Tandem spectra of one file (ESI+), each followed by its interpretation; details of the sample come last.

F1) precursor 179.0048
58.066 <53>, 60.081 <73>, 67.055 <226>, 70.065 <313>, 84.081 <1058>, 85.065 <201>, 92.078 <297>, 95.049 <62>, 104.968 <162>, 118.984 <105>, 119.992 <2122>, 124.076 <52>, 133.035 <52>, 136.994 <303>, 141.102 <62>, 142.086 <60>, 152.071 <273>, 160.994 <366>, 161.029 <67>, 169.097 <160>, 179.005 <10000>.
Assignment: Losses from the precursor: H2O to 160.994, C2H2O to 136.994. Retention time: 0.4 min.

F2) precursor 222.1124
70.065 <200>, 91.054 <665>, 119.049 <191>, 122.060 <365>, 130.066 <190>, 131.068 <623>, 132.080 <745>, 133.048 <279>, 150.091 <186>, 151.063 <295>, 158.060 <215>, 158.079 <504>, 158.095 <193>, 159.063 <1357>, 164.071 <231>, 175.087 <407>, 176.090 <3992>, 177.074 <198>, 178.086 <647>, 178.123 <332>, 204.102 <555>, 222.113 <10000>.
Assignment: Likely formula C12H15NO3 ([M+H]+, ion C12H16NO3+). Retention time: 0.6 min.

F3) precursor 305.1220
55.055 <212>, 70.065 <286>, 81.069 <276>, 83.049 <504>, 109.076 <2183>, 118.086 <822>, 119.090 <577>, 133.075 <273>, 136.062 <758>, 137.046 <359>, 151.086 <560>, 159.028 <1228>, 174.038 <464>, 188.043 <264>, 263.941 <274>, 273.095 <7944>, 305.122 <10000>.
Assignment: Candidate ion formulas, none certain: C12H18N4NaO4+ (81% of fragment height). Losses from the precursor: CH4O to 273.095. Small ions: 151.086 C8H11N2O+, 136.062 C5H6N5+, 118.086 C5H12NO2+, 109.076 C6H9N2+, 83.049 C5H7O+. Retention time: 0.6 min.

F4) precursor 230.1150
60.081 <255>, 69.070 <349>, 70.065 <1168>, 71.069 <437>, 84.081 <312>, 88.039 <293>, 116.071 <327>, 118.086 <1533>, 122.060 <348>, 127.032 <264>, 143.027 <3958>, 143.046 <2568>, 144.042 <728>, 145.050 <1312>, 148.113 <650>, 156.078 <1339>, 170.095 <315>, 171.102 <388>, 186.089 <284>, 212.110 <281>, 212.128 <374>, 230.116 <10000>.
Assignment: Best ion formula, uncertain: C12H17NNaO2+. This scan alone may not settle the call. Retention time: 0.6 min.
Fragment ions: 230.116 C12H17NNaO2+ precursor; 186.089 C10H13NNaO+ (C2H4O lost); 170.095 C10H13NNa+ (C2H4O2 lost); 156.078 C9H11NNa+ (C3H6O2 lost); 148.113 C10H14N+ (C2H3NaO2 lost); 145.050 C7H8NNaO+•; 144.042 C7H7NNaO+ (C5H10O lost); 143.046 C8H8NaO+ (C4H9NO lost); 122.060 C7H8NO+; 118.086 C5H12NO2+; 116.071 C5H10NO2+; 88.039 C3H6NO2+; 84.081 C5H10N+; 70.065 C4H8N+; 69.070 C5H9+; 60.081 C3H10N+

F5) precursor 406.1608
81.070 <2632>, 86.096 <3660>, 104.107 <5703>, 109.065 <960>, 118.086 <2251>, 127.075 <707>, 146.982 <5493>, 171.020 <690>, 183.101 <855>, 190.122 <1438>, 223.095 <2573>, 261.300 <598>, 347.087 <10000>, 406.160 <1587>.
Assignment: Tentatively the lipid LPC 7:1;O (C15H30NO8P, [M+Na]+). Retention time: 0.6 min.
Fragment ions: 406.160 C15H30NNaO8P+ precursor; 347.087 C12H21NaO8P+ (C3H9N lost); 223.095 C10H16NaO4+; 190.122 C12H16NO+; 183.101 C10H15O3+; 146.982 C2H5NaO4P+; 127.075 C7H11O2+; 118.086 C5H12NO2+; 109.065 C7H9O+; 104.107 C5H14NO+; 86.096 C5H12N+; 81.070 C6H9+

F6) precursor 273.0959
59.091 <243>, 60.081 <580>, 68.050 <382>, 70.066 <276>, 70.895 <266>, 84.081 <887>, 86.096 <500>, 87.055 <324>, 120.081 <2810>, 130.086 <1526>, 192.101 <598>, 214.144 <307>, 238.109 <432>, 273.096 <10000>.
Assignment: Likely formula C11H14N4O3 ([M+Na]+, ion C11H14N4NaO3+). This ion alone may not settle the call. Retention time: 0.6 min.
Fragment ions: 273.096 C11H14N4NaO3+ precursor; 192.101 C9H12N4O+•; 130.086 C6H12NO2+; 120.081 C8H10N+; 87.055 C3H7N2O+; 86.096 C5H12N+; 84.081 C5H10N+; 70.066 C4H8N+; 68.050 C4H6N+; 60.081 C3H10N+

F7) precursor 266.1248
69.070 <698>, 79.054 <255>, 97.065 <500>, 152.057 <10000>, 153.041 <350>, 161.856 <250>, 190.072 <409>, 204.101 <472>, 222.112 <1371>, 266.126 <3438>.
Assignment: Tentatively Lobucavir, Nc1nc2c(ncn2C2CC(CO)C2CO)c(=O)[nH]1 (C11H15N5O3, [M+H]+). Retention time: 0.6 min.
Ranked candidates for C11H15N5O3 [M+H]+: Lobucavir, Nc1nc2c(ncn2C2CC(CO)C2CO)c(=O)[nH]1, p=0.55; Nc1nc2c(ncn2CC2(CO)CC2CO)c(=O)[nH]1, p=0.11; other, p=0.34
Fragment ions: 266.126 C11H16N5O3+ precursor; 190.072 C8H8N5O+ (C3H8O2 lost); 152.057 C5H6N5O+; 97.065 C6H9O+; 69.070 C5H9+

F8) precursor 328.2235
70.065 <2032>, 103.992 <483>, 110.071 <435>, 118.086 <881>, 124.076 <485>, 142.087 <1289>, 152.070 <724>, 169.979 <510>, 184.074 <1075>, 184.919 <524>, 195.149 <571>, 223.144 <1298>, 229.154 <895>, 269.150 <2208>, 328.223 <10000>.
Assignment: Candidate ion formulas, none certain: C16H30N3O4+ (70% of fragment height). Losses from the precursor: C3H9N to 269.150. Small ions: 142.087 C7H12NO2+, 124.076 C7H10NO+, 118.086 C5H12NO2+, 110.071 C5H8N3+, 70.065 C4H8N+. Retention time: 0.6 min.

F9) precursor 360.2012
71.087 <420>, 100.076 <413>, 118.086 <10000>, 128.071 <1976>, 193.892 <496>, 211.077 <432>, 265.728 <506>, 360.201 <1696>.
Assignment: Candidate ion formulas, none certain: C17H30NO7+ (66% of fragment height). Small ions: 128.071 C6H10NO2+, 118.086 C5H12NO2+. Retention time: 0.7 min.

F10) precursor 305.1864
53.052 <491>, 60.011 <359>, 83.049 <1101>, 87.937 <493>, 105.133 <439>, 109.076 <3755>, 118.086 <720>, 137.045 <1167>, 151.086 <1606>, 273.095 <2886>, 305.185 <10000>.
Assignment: Small ions: 151.086 C8H11N2O+, 118.086 C5H12NO2+, 109.076 C6H9N2+, 83.049 C5H7O+. Retention time: 0.7 min.

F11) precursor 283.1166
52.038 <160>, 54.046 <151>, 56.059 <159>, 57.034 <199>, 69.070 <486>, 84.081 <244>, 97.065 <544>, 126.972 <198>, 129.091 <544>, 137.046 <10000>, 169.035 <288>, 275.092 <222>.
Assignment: Candidate ion formulas, none certain: C13H16N4NaO2+ (70% of fragment height). Small ions: 137.046 C5H5N4O+, 129.091 C7H13O2+, 97.065 C6H9O+. Retention time: 0.7 min.

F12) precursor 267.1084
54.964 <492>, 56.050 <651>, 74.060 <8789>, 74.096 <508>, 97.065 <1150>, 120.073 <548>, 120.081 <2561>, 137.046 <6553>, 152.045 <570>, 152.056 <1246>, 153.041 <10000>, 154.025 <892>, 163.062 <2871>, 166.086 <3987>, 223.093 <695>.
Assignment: Best ion formula, uncertain: C11H15N4O4+. The call may need more than this one scan. Retention time: 1.0 min.
Ranked candidates: O=C1CCC(C(=O)NC(Cc2cnc[nH]2)C(=O)O)N1 as [M+H]+, p=0.11; gamma-Glu-His, NC(CCC(=O)NC(Cc1cnc[nH]1)C(=O)O)C(=O)O as [M+H-H2O]+, p=0.04; other, p=0.85
Fragment ions: 166.086 C9H12NO2+; 163.062 C7H7N4O+; 154.025 C5H4N3O3+; 153.041 C5H5N4O2+; 152.045 C6H6N3O2+; 137.046 C5H5N4O+; 120.081 C8H10N+; 97.065 C6H9O+; 74.060 C3H8NO+; 56.050 C3H6N+

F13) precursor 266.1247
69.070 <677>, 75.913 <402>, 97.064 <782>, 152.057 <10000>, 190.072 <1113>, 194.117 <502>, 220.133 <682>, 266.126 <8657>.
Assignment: Tentatively Lobucavir, Nc1nc2c(ncn2C2CC(CO)C2CO)c(=O)[nH]1 (C11H15N5O3, [M+H]+). Retention time: 1.0 min.
Ranked candidates for C11H15N5O3 [M+H]+: Lobucavir, Nc1nc2c(ncn2C2CC(CO)C2CO)c(=O)[nH]1, p=0.55; Nc1nc2c(ncn2CC2(CO)CC2CO)c(=O)[nH]1, p=0.11; other, p=0.34
Fragment ions: 266.126 C11H16N5O3+ precursor; 190.072 C8H8N5O+ (C3H8O2 lost); 152.057 C5H6N5O+; 97.064 C6H9O+; 69.070 C5H9+

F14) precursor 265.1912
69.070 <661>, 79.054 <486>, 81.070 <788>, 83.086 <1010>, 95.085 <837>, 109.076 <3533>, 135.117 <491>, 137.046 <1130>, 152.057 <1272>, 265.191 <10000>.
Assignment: Best ion formula, uncertain: C15H25N2O2+. Retention time: 1.0 min.
Fragment ions: 265.191 C15H25N2O2+ precursor; 152.057 C7H8N2O2+•; 135.117 C10H15+; 109.076 C6H9N2+; 95.085 C7H11+; 83.086 C6H11+; 81.070 C6H9+; 79.054 C6H7+; 69.070 C5H9+

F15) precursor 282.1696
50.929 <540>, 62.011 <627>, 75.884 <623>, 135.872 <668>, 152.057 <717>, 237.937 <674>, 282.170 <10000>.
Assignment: Best ion formula, uncertain: C15H24NO4+. This scan alone may not settle the call. Retention time: 1.1 min.

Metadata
Source given for the study: environmental samples
MS platform: Q Exactive
Preparation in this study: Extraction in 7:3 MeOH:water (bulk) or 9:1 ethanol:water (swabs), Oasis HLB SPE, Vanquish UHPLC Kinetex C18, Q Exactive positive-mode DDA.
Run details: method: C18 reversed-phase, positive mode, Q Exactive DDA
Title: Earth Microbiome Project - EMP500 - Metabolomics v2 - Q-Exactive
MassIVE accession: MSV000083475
